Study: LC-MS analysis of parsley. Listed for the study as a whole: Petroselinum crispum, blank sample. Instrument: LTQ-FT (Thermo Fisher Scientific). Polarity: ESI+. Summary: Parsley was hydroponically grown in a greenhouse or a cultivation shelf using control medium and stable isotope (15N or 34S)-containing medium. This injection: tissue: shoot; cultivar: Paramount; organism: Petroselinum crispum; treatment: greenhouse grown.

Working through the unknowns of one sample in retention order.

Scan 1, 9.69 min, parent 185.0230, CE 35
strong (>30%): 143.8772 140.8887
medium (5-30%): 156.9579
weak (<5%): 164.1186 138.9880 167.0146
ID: Likely inorganic or metal-containing ion. Estimated probability 0.65. The spectrum may be mixed.

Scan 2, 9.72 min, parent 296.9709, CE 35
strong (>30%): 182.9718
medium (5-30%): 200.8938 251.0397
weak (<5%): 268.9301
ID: Likely inorganic or metal-containing ion. Estimated probability 0.65.

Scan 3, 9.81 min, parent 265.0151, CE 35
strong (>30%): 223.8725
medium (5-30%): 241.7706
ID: Likely inorganic or metal-containing ion. A better scan would help confirm this. Estimated probability 0.78.

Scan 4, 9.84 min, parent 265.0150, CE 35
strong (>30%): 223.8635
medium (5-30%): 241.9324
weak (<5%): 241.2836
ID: Likely inorganic or metal-containing ion. A better scan would help confirm this. Estimated probability 0.78.

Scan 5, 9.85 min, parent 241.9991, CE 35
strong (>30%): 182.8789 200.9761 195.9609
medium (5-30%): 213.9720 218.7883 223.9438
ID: Likely inorganic or metal-containing ion. Estimated probability 0.65.

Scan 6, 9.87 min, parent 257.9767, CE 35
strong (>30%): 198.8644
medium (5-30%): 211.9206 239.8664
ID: Likely inorganic or metal-containing ion. Estimated probability 0.65.

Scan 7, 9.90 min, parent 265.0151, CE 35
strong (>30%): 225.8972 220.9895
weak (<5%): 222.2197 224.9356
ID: Likely inorganic or metal-containing ion. A better scan would help confirm this. Estimated probability 0.78.

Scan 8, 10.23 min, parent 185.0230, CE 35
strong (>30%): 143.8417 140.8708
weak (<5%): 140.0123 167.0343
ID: Likely inorganic or metal-containing ion. Estimated probability 0.65.

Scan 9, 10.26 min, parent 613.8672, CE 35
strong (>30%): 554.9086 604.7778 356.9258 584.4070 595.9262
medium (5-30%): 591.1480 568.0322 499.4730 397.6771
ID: Likely inorganic or metal-containing ion. Estimated probability 0.65. The spectrum may be mixed.

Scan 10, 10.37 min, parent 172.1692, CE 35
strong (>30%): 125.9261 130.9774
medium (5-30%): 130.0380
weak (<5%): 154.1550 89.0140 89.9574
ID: Best ion formula, uncertain: C10H22NO+. Much of the strong signal is not assigned to this ion. The spectrum may be mixed.

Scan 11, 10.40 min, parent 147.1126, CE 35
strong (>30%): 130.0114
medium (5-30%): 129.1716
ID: Best ion formula, uncertain: C6H15N2O2+. Much of the strong signal is not assigned to this ion.

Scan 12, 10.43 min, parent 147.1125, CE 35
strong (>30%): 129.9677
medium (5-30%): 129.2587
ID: Best ion formula, uncertain: C6H15N2O2+. A better scan would help confirm this. Much of the strong signal is not assigned to this ion.

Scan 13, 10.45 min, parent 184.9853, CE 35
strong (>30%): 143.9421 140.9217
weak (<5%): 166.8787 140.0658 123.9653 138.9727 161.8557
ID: Likely inorganic or metal-containing ion. Estimated probability 0.65.

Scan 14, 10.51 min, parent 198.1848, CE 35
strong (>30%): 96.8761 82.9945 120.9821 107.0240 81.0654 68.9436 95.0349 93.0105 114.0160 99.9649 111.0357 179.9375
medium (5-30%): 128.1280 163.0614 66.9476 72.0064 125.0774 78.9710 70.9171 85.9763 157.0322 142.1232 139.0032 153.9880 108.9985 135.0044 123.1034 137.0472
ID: No confident match or formula.

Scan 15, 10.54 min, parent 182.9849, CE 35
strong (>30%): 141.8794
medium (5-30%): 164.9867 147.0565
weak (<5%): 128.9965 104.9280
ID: Likely inorganic or metal-containing ion. Estimated probability 0.65. The spectrum may be mixed.

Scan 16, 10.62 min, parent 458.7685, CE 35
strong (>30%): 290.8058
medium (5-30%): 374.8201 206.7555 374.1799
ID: Likely inorganic or metal-containing ion. Estimated probability 0.80.

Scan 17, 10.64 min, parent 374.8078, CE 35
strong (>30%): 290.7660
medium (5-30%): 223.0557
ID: Likely inorganic or metal-containing ion. Estimated probability 0.65.

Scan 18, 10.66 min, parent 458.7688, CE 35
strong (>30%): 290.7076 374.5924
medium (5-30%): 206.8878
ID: Likely inorganic or metal-containing ion. A better scan would help confirm this. Estimated probability 0.78.

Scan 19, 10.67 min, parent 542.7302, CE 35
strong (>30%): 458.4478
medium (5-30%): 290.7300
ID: Likely inorganic or metal-containing ion. A better scan would help confirm this. Estimated probability 0.78.
